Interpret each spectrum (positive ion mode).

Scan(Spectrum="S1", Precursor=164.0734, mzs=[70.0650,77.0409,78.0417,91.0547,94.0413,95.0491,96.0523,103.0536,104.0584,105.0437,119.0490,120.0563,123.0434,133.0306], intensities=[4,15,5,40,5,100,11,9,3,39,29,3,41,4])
Best ion formula, uncertain: C6H14NO2S+. This spectrum alone may not be enough to confirm it. Much of the strong signal is not assigned to this ion. Eluted at 21 s.

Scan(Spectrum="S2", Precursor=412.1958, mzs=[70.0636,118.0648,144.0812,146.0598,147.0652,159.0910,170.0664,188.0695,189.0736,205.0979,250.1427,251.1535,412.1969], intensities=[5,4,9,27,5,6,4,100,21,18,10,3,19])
Fragments with one fitting formula: 159.0910 C10H11N2+, 144.0812 C10H10N+. Formula: undetermined. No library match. Eluted at 59 s.

Scan(Spectrum="S3", Precursor=452.2276, mzs=[70.0663,82.0669,107.0489,127.0400,246.1452,247.1517,288.1599,289.1609,290.1718,408.1986,434.2184,450.2137,452.2293], intensities=[5,5,11,5,26,15,50,5,6,16,11,24,100], ion=["","","C7H7O+","","","","C17H22NO3+","","","C21H30NO7+ (C2H4O lost)","C23H32NO7+ (H2O lost)","","C23H34NO8+ precursor"])
Best ion formula, uncertain: C23H34NO8+. Eluted at 68 s.

Scan(Spectrum="S4", Precursor=468.2228, mzs=[84.0814,100.0753,111.0792,123.0441,124.0465,127.0392,140.1048,165.0547,233.1152,244.1331,262.1436,263.1446,288.1587,304.1548,306.1699,307.1709,308.1735,424.1985,425.1991,450.2097,451.2114,468.2229], intensities=[2,3,1,14,2,1,2,3,4,2,52,9,7,2,43,10,2,5,2,7,2,100], ion=["C5H10N+","C5H10NO+","","C7H7O2+","","","","C9H9O3+","","","C15H20NO3+","","C17H22NO3+","","C17H24NO4+","","","","","C23H32NO8+ (H2O lost)","","C23H34NO9+ precursor"])
C23H34NO9+; most likely C23H33NO9 as [M+H]+. No structure assigned. Eluted at 75 s.

Scan(Spectrum="S5", Precursor=355.1034, mzs=[135.0400,145.0297,162.9956,163.0381,164.0423], intensities=[17,10,6,100,8], ion=["","","","C9H7O3+",""])
Best ion formula, uncertain: C16H19O9+. This ion alone may not settle the call. Eluted at 135 s.

Scan(Spectrum="S6", Precursor=371.2064, mzs=[85.0291,91.0542,107.0864,117.0326,119.0841,131.0847,133.0999,135.0795,135.1153,145.0280,145.1023,146.0322,147.1179,149.0582,149.0931,149.1331,163.1453,173.1325,177.0541,178.0586,191.1429,209.1553], intensities=[5,5,5,9,5,8,51,9,6,43,4,4,7,9,5,8,8,28,100,12,26,7], ion=["C4H5O2+","C7H7+","","C8H5O+","","C10H11+","C10H13+","C9H11O+","","C9H5O2+","","","","","","C11H17+","","C13H17+","C10H9O3+","","C13H19O+",""])
C19H31O7+; most likely C19H30O7 as [M+H]+. No structure assigned. This scan alone may not settle the call. Eluted at 205 s.

Scan(Spectrum="S7", Precursor=407.1917, mzs=[85.0675,107.0851,109.0629,119.0833,121.0656,121.1010,123.0804,135.1169,139.1102,145.1003,149.0951,151.0753,163.1115,164.1146,167.1061,169.0858,170.0882,173.0955,181.1218,191.1063,209.1169,227.1258], intensities=[4,13,7,4,7,12,4,16,5,14,10,12,35,5,19,100,11,4,18,22,11,13], ion=["","C8H11+","","","","C9H13+","C8H11O+","C10H15+","","C11H13+","C10H13O+","C9H11O2+","C11H15O+","","C10H15O2+","C9H13O3+","","","C11H17O2+","C12H15O2+","C12H17O3+",""])
C18H31O10+; most likely C18H30O10 as [M+H]+. No structure assigned. Eluted at 208 s.

Scan(Spectrum="S8", Precursor=433.1112, mzs=[188.0473,203.0701,204.0742,216.0405,219.0170,231.0645,232.0656,237.0257,244.0202,245.0217,249.0769,252.0336,253.0457,271.0571,272.0634,305.0349,321.0241,329.0358,333.0286,347.0443,365.0485,433.1103], intensities=[3,18,2,1,2,17,2,2,11,1,1,1,1,5,1,1,1,2,1,4,1,100], ion=["C11H8O3+•","C12H11O3+","","","","C13H11O4+","","","C9H8O8+•","","","","C13H10NaO4+","C13H12NaO5+","","","C14H9O9+","","","","","C19H22NaO10+ precursor"])
Best ion formula, uncertain: C19H22NaO10+. Eluted at 215 s.

Scan(Spectrum="S9", Precursor=501.0640, mzs=[137.0610,199.0213,207.0650,279.0963,303.0500,304.0524,305.0561,306.0676,325.0295,326.0355,341.0045,359.0006,374.9791,377.0170,378.0203,379.0201,392.9876,395.0298,396.0334,397.0342,455.0220,501.0643], intensities=[3,4,2,3,100,16,6,2,25,8,3,3,3,29,5,3,7,34,8,2,4,5], ion=["","","","","C15H11O7+","","","","C15H10NaO7+","","","","","","","","","","","","C19H12NaO12+ (C2H6O lost)","C21H18NaO13+ precursor"])
[M+Na]+ of C21H18O13; a weak lead is Quercetin-3-O-glucuronide, O=C(O)C1OC(Oc2c(-c3ccc(O)c(O)c3)oc3cc(O)cc(O)c3c2=O)C(O)C(O)C1O or something close to it. Class: Flavonoids. Eluted at 229 s.
Structure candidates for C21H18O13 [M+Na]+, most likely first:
- 0.29 Quercetin-3-O-glucuronide, O=C(O)C1OC(Oc2c(-c3ccc(O)c(O)c3)oc3cc(O)cc(O)c3c2=O)C(O)C(O)C1O
- 0.07 Hypolaetin 8-glucuronide, O=C(O)C1OC(Oc2c(O)cc(O)c3c(=O)cc(-c4ccc(O)c(O)c4)oc23)C(O)C(O)C1O
- 0.05 O=C(O)C1OC(Oc2cc3oc(-c4ccc(O)c(O)c4)cc(=O)c3c(O)c2O)C(O)C(O)C1O
- 0.59 none of these

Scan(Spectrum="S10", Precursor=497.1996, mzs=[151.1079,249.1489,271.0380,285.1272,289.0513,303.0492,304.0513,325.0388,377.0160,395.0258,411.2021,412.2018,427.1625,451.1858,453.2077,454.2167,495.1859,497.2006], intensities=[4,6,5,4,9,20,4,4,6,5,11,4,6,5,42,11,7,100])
Best ion formula, uncertain: C22H34NaO11+. This ion alone may not settle the call. Eluted at 233 s.

Scan(Spectrum="S11", Precursor=430.3891, mzs=[311.2936,312.2563,312.2982,313.3041,430.3862], intensities=[100,3,26,2,11], ion=["C20H39O2+","","","","C25H52NO4+ precursor"])
[M]+ of C25H52NO4; a weak lead is bis(2-hydroxyethyl)-methyl-(2-octadecanoyloxyethyl)azanium, CCCCCCCCCCCCCCCCCC(=O)OCC[N+](C)(CCO)CCO or something close to it. Eluted at 481 s.
Structure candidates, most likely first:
- 0.62 bis(2-hydroxyethyl)-methyl-(2-octadecanoyloxyethyl)azanium, CCCCCCCCCCCCCCCCCC(=O)OCC[N+](C)(CCO)CCO as [M]+
- 0.04 2-(2-prop-2-enoxyethoxy)ethyl octadecanoate, C=CCOCCOCCOC(=O)CCCCCCCCCCCCCCCCC as [M+NH4]+
- 0.03 2-[2-[2-(methylamino)ethoxy]ethoxy]ethyl octadecanoate, CCCCCCCCCCCCCCCCCC(=O)OCCOCCOCCNC as [M+H]+
- 0.31 none of these

Scan(Spectrum="S12", Precursor=701.5114, mzs=[81.0695,95.0853,107.0861,109.1010,121.1002,123.1164,133.1008,149.1309,177.1138,183.0409,239.2363,263.2385,264.2405,313.2744,337.2749,573.4886,574.4899,575.5035,576.5085,577.5104,600.5184,601.5157], intensities=[4,9,3,3,3,7,6,4,3,8,9,10,4,14,5,19,9,100,44,7,3,5], ion=["","C7H11+","","","","C9H15+","C10H13+","","","C5H12O5P+","C16H31O+","","","C19H37O3+","C21H37O3+","C37H65O4+","","C37H67O4+","","","","C39H69O4+ (H5O4P lost)"])
C39H74O8P+; most likely C39H73O8P as [M+H]+. No structure assigned. Class: Glycerophospholipids. Eluted at 484 s.
Structure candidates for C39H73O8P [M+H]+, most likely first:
- 0.30 1-palmitoyl-2-linoleoyl-glycero-3-phosphoethanol, CCCCCC=CCC=CCCCCCCCC(=O)OC(COC(=O)CCCCCCCCCCCCCCC)COP(=O)(O)OCC
- 0.13 CCCCCC=CCC=CCCCCCCCC(=O)OCC(COP(=O)(O)OCC)OC(=O)CCCCCCCCCCCCCCC
- 0.03 CCCCCC=CCC=CCCCCCCCC(=O)OC(COC(=O)C(C)CCCCCCCCCCCCC)COP(=O)(O)OCC
- 0.54 none of these

Scan(Spectrum="S13", Precursor=727.5276, mzs=[95.0871,109.1007,121.1006,123.1164,135.1170,148.9970,155.0036,163.1502,183.0416,263.2396,265.2520,266.2512,337.2669,339.2888,598.4893,599.5037,600.5078,601.4390,601.5208,602.5236,603.5241,724.4998], intensities=[5,6,4,5,4,9,4,4,15,6,5,3,4,6,7,22,11,5,100,48,9,7], ion=["","C8H13+","C9H13+","C9H15+","C10H15+","","","","C5H12O5P+","","C18H33O+","","","C21H39O3+","","C39H67O4+","C39H68O4+•","","C39H69O4+","","",""])
C41H76O8P+; most likely C41H75O8P as [M+H]+. No structure assigned. Eluted at 485 s.
Structure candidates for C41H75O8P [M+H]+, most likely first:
- 0.30 CCCCCC=CCC=CCCCCCCCC(=O)OC(COC(=O)CCCCCCCC=CCCCCCCCC)COP(=O)(O)OCC
- 0.04 CCCCCC=CCC=CCCCCCCCCCC(=O)OC(COC(=O)CCCCCCCC=CCCCCCC)COP(=O)(O)OCC
- 0.66 none of these

Scan(Spectrum="S14", Precursor=727.5264, mzs=[95.0862,109.1004,121.1005,135.1174,148.9959,149.1315,151.1498,183.0405,245.2252,263.2384,265.2542,337.2724,339.2881,576.5095,597.4871,598.4905,599.5034,600.5083,601.5190,602.5225,603.5280,724.4935], intensities=[5,4,3,3,8,3,3,8,3,8,5,5,9,5,3,15,21,8,100,46,7,9], ion=["C7H11+","C8H13+","","","","","","C5H12O5P+","","","","C21H37O3+","C21H39O3+","","","","C39H67O4+","","C39H69O4+","","",""])
C41H76O8P+; most likely C41H75O8P as [M+H]+. No structure assigned. Eluted at 514 s.
Structure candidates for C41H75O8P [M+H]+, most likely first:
- 0.30 CCCCCC=CCC=CCCCCCCCC(=O)OC(COC(=O)CCCCCCCC=CCCCCCCCC)COP(=O)(O)OCC
- 0.04 CCCCCC=CCC=CCCCCCCCCCC(=O)OC(COC(=O)CCCCCCCC=CCCCCCC)COP(=O)(O)OCC
- 0.66 none of these

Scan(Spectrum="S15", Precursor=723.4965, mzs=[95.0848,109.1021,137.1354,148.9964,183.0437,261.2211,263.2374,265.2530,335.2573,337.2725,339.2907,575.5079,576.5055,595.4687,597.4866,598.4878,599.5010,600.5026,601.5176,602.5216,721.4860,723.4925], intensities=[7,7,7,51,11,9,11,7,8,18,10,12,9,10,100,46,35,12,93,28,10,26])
Fragments with one fitting formula: 95.0848 C7H11+. Formula: undetermined. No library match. Eluted at 517 s.

Scan(Spectrum="S16", Precursor=599.4092, mzs=[107.0860,119.0869,121.1008,133.0998,145.1017,147.0781,147.1177,151.0750,165.0905,173.1327,181.1234,197.1321,203.1420,211.1530,221.1534,222.1602,223.1480,247.1702,287.2002,299.2016,597.4887,599.4129], intensities=[12,11,12,16,17,21,12,15,48,12,15,12,28,11,100,13,13,15,13,18,11,15], ion=["C8H11+","","C9H13+","","C11H13+","","","C9H11O2+","C10H13O2+","C13H17+","","C15H17+","C14H19O+","","C14H21O2+","C14H22O2+•","C17H19+","C16H23O2+","C19H27O2+","C20H27O2+","","C40H55O4+ precursor"])
Best ion formula, uncertain: C40H55O4+. Eluted at 520 s.

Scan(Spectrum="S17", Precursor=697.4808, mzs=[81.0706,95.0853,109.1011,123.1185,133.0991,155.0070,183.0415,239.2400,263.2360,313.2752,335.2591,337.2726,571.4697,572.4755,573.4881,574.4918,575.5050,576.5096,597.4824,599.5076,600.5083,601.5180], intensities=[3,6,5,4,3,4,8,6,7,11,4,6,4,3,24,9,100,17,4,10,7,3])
Fragments with one fitting formula: 109.1011 C8H13+, 95.0853 C7H11+. Formula: undetermined. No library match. Eluted at 533 s.

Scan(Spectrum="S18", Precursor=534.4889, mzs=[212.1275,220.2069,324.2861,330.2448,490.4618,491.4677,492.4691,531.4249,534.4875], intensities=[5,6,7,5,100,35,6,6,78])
Formula candidates: C34H64NO3+ 0.43. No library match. Eluted at 535 s.

Scan(Spectrum="S19", Precursor=749.5083, mzs=[148.9973,149.1297,167.0037,184.0729,467.2495,469.2676,575.5048,598.4873,599.5017,601.5209,602.5203,603.5310,620.4704,621.4846,622.4722,623.5010,624.5013,625.5013,641.5147,746.4843,747.4894,749.5089], intensities=[100,3,8,18,9,5,12,5,6,20,11,5,22,13,4,58,22,6,4,29,24,68], ion=["C2H7NaO4P+","","","C9H12O4+•","","","C37H67O4+","","","C39H69O4+","","","","","","","","","C41H69O5+","","","C41H75NaO8P+ precursor"])
C41H75NaO8P+; most likely C41H75O8P as [M+Na]+. No structure assigned. Eluted at 535 s.
Structure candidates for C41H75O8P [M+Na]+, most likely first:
- 0.30 CCCCCC=CCC=CCCCCCCCC(=O)OC(COC(=O)CCCCCCCC=CCCCCCCCC)COP(=O)(O)OCC
- 0.09 CCCCCC=CCC=CCC=CCCCCCCC(=O)OC(COC(=O)CCCCCCCCCCCCCCC)COP(=O)(O)OCC
- 0.61 none of these

Scan(Spectrum="S20", Precursor=745.4772, mzs=[95.0850,121.0999,148.9971,184.0726,265.2512,306.2781,465.2366,467.2481,571.4730,572.4767,575.5004,597.4922,599.5008,601.5187,602.5220,603.5303,619.4717,620.4735,621.4867,623.4987,624.5060,745.4783], intensities=[5,5,67,9,7,5,4,5,39,18,5,7,8,100,50,17,21,7,9,23,7,26], ion=["C7H11+","","C2H7NaO4P+","","","","","","C37H63O4+","","","","","","","C39H71O4+","","","C39H66NaO4+","C39H68NaO4+","","C41H71NaO8P+ precursor"])
Best ion formula, uncertain: C41H71NaO8P+. Eluted at 561 s.
Structure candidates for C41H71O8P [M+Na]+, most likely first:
- 0.46 CCC=CCC=CCC=CCCCCCCCC(=O)OC(COC(=O)CCCCCCCC=CCC=CCCCCC)COP(=O)(O)OCC
- 0.54 none of these

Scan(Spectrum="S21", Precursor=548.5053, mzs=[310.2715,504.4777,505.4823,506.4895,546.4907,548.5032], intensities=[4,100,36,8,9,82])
Formula candidates: C35H66NO3+ 0.37. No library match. Eluted at 562 s.

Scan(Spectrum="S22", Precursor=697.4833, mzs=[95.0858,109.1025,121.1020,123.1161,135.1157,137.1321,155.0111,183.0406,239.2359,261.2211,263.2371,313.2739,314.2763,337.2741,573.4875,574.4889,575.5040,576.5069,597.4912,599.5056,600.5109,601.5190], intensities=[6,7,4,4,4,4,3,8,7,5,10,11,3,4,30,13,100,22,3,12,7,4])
Precursor loses H3PO4 to 599.5056. Fragments with one fitting formula: 95.0858 C7H11+. Formula: undetermined. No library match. Eluted at 562 s.

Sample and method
Source given for the study: food metagenome
Instrument: maXis
Study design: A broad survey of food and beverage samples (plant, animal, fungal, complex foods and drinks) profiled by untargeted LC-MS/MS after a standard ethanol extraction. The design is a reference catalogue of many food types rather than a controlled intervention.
Sample: food category: food_source_plant; setting: solid material, frozen; material: Cilantro_raw; method: C18 reverse phase UHPLC, ESI positive, Bruker maXis impact HD; extract: ethanol-water (19:1)
Data set: GFOP - Food - Beverage - Data set 1
MassIVE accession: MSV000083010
